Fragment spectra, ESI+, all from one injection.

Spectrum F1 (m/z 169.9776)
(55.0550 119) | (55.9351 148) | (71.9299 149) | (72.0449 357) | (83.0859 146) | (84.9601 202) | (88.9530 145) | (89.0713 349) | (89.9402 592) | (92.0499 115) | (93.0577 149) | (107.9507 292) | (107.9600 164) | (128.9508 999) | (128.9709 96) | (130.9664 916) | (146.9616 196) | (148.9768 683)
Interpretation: Reads as inorganic or metal-containing ion. Estimated probability 0.80. Retention time: 6.7 min.

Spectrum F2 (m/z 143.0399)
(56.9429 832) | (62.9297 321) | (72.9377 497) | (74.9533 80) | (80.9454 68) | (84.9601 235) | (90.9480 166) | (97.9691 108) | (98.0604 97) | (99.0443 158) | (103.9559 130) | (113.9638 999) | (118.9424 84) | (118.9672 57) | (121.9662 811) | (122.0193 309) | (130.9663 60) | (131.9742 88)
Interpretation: Reads as inorganic or metal-containing ion. Estimated probability 0.80. Retention time: 6.7 min.

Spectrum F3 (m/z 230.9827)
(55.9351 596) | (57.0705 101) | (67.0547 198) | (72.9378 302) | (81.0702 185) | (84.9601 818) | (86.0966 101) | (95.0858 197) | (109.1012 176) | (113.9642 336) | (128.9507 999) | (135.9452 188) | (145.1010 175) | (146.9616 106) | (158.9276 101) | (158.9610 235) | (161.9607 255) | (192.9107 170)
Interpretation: Probably not a sample metabolite as such: iron adduct ion, FeC6H9NO5+. A better scan would help confirm this. Estimated probability 0.88. Retention time: 6.8 min.

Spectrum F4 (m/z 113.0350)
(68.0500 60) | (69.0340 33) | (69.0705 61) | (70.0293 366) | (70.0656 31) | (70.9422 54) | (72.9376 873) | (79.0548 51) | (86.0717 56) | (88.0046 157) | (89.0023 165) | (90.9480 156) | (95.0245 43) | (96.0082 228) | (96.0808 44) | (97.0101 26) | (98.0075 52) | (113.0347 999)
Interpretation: Composition C4H5N2O2+; not identified further. A better scan would help confirm this. Retention time: 6.6 min.

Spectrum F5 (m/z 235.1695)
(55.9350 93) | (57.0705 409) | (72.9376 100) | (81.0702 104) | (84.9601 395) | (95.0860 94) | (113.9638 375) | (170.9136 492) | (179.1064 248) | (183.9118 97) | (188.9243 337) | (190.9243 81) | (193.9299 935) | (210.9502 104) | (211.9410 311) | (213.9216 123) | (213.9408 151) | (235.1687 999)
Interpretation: C15H23O2+; most likely C15H22O2 as [M+H]+. No structure assigned. Some main peaks are unassigned, so the spectrum may be mixed. Retention time: 6.8 min.

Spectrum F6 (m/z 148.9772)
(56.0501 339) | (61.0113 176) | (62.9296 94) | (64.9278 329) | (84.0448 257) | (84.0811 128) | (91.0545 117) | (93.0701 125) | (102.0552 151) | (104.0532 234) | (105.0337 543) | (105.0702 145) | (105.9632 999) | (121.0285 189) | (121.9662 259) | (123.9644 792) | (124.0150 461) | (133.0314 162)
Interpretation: Reads as inorganic or metal-containing ion. A better scan would help confirm this. Estimated probability 0.78. Retention time: 6.7 min.

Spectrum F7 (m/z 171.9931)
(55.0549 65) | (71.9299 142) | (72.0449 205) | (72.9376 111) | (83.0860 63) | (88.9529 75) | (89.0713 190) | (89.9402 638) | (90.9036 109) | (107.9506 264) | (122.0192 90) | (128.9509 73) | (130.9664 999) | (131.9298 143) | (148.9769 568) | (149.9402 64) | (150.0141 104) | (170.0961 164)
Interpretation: Reads as inorganic or metal-containing ion. Estimated probability 0.80. Retention time: 6.7 min.

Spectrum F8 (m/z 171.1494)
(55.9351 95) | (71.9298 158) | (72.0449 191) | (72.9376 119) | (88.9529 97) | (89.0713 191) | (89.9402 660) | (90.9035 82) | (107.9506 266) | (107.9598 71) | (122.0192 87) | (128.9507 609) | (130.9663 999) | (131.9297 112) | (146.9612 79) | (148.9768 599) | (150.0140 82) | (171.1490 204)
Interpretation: Best ion formula, uncertain: C9H19N2O+. The call may need more than this one scan. Some main peaks are unassigned, so the spectrum may be mixed. Retention time: 6.7 min.

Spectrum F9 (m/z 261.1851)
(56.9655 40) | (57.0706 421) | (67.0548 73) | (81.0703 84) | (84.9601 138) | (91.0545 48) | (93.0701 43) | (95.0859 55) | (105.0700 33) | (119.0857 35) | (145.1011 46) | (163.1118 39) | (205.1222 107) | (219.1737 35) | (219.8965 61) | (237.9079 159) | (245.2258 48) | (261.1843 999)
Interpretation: Best ion formula, uncertain: C17H25O2+. Estimated probability 0.80. Retention time: 6.7 min.
Peak formulas, by exact mass: 261.1843 C17H25O2+ (precursor); 219.1737 C15H23O+ (loss of C2H2O); 205.1222 C13H17O2+ (loss of C4H8); 163.1118 C11H15O+ (loss of C6H10O); 145.1011 C11H13+ (loss of C6H12O2); 119.0857 C9H11+ (loss of C8H14O2); 105.0700 C8H9+ (loss of C9H16O2); 95.0859 C7H11+ (loss of C10H14O2); 93.0701 C7H9+ (loss of C10H16O2); 91.0545 C7H7+ (loss of C10H18O2); 81.0703 C6H9+ (loss of C11H16O2); 67.0548 C5H7+ (loss of C12H18O2); 57.0706 C4H9+

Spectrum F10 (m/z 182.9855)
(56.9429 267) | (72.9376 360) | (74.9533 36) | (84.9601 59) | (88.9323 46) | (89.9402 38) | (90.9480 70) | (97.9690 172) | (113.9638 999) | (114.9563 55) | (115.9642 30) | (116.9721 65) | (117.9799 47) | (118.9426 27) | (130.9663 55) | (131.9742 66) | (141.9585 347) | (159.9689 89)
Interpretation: Reads as inorganic or metal-containing ion. Estimated probability 0.80. Retention time: 6.7 min.

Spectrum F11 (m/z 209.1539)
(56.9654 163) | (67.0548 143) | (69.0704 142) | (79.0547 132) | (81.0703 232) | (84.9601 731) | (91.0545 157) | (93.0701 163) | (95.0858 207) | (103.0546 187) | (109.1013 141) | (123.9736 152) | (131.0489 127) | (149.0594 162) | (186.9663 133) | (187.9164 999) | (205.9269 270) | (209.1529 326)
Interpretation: Composition C13H21O2+; not identified further. Some main peaks are unassigned, so the spectrum may be mixed. Retention time: 6.6 min.

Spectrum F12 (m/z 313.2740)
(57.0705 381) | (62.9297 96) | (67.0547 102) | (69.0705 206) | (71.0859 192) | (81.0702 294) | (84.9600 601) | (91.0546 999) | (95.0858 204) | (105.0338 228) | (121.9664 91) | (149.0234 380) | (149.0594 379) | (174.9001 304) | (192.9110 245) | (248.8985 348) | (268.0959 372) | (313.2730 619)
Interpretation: Best ion formula, uncertain: C19H37O3+. Retention time: 6.6 min.

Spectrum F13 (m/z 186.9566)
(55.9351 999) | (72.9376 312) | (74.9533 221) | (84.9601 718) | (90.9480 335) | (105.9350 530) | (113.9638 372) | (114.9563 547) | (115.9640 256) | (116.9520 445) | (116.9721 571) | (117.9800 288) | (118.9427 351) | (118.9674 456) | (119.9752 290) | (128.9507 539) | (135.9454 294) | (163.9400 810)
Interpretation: Reads as inorganic or metal-containing ion. Estimated probability 0.80. Retention time: 6.7 min.

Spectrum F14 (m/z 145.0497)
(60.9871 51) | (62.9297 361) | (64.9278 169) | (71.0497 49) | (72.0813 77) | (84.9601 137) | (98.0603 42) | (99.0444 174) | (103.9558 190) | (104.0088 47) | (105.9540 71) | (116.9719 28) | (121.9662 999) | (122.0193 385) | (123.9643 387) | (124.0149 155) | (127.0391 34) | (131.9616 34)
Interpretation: Composition C6H9O4+; not identified further. Some main peaks are unassigned, so the spectrum may be mixed. Retention time: 6.6 min.

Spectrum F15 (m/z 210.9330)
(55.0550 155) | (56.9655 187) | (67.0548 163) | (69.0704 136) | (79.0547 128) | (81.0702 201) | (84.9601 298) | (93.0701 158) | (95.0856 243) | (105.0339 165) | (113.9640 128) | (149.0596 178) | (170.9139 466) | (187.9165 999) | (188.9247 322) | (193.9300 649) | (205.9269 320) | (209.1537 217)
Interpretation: Formula: undetermined. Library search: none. Retention time: 6.7 min.

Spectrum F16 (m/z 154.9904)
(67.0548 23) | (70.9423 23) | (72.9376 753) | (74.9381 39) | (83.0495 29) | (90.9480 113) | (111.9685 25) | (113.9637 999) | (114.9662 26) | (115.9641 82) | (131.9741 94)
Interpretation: Reads as inorganic or metal-containing ion. Estimated probability 0.80. Retention time: 6.6 min.

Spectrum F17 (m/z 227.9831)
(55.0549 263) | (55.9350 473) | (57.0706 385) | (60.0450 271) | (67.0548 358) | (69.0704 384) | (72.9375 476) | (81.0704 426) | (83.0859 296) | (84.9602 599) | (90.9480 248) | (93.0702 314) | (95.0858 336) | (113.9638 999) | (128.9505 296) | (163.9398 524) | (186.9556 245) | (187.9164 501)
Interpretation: Probably not a sample metabolite as such: iron adduct ion, FeC7H7N3ONa+. Estimated probability 0.72. Retention time: 6.7 min.

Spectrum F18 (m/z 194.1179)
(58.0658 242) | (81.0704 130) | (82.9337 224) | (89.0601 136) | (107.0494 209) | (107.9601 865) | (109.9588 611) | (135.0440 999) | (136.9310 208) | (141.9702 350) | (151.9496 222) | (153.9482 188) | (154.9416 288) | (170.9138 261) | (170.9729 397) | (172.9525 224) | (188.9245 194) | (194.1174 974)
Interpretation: C11H16NO2+; most likely C11H15NO2 as [M+H]+. No structure assigned. Some main peaks are unassigned, so the spectrum may be mixed. Retention time: 6.7 min.

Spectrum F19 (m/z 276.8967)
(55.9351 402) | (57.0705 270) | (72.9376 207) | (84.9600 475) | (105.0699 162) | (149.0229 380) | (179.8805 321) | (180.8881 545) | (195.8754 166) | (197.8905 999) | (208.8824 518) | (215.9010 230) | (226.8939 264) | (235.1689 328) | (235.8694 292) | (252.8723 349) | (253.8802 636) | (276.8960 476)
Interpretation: Reads as inorganic or metal-containing ion. Estimated probability 0.80. Retention time: 6.8 min.

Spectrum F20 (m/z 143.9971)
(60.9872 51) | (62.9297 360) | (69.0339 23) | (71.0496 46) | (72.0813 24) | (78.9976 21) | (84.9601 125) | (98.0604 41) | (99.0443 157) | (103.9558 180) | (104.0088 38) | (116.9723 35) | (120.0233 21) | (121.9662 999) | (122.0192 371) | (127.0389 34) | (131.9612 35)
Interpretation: Reads as inorganic or metal-containing ion. A better scan would help confirm this. Estimated probability 0.78. Retention time: 6.6 min.

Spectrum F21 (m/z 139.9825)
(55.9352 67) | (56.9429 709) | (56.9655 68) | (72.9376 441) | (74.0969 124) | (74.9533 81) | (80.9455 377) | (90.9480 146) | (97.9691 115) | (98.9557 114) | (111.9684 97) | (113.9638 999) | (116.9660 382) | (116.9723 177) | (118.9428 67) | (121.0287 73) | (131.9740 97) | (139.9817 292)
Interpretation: Reads as inorganic or metal-containing ion. Estimated probability 0.80. Retention time: 6.7 min.

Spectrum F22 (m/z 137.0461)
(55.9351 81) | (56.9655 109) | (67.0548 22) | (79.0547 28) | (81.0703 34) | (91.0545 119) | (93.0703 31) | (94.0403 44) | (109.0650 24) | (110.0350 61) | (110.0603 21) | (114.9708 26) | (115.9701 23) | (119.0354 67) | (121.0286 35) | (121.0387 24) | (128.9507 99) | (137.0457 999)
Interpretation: C5H5N4O+; most likely C5H4N4O as [M+H]+. No structure assigned. Retention time: 6.6 min.

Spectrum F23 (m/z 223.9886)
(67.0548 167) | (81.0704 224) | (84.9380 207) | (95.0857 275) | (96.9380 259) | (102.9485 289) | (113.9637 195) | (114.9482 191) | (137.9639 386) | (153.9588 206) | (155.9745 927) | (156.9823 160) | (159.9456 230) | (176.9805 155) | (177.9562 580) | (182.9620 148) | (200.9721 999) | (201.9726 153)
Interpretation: Reads as inorganic or metal-containing ion. Estimated probability 0.65. Retention time: 6.7 min.

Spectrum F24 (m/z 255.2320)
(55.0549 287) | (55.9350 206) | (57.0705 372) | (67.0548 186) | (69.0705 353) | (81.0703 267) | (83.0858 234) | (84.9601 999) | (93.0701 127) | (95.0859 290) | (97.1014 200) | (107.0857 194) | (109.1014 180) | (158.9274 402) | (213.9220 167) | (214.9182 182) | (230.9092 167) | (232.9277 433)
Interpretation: Composition C16H31O2+; not identified further. Estimated probability 1.00. Retention time: 6.6 min.
Peak formulas, by exact mass: 109.1014 C8H13+ (loss of C8H18O2); 107.0857 C8H11+ (loss of C8H20O2); 97.1014 C7H13+ (loss of C9H18O2); 95.0859 C7H11+ (loss of C9H20O2); 93.0701 C7H9+ (loss of C9H22O2); 83.0858 C6H11+ (loss of C10H20O2); 81.0703 C6H9+ (loss of C10H22O2); 69.0705 C5H9+ (loss of C11H22O2); 67.0548 C5H7+ (loss of C11H24O2); 57.0705 C4H9+ (loss of C12H22O2); 55.0549 C4H7+

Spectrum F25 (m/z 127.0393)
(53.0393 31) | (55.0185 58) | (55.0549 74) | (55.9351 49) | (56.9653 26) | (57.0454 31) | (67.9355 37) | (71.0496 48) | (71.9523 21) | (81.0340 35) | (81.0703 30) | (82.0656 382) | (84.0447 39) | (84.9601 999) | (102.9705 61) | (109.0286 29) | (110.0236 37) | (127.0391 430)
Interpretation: Best ion formula, uncertain: C6H7O3+. This ion alone may not settle the call. Some main peaks are unassigned, so the spectrum may be mixed. Retention time: 6.8 min.

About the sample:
Acquired on: Q Exactive Plus
Preparation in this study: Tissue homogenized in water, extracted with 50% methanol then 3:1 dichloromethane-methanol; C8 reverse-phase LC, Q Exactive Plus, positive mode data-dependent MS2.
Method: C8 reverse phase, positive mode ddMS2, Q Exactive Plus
Run type: pooled QC
Dataset: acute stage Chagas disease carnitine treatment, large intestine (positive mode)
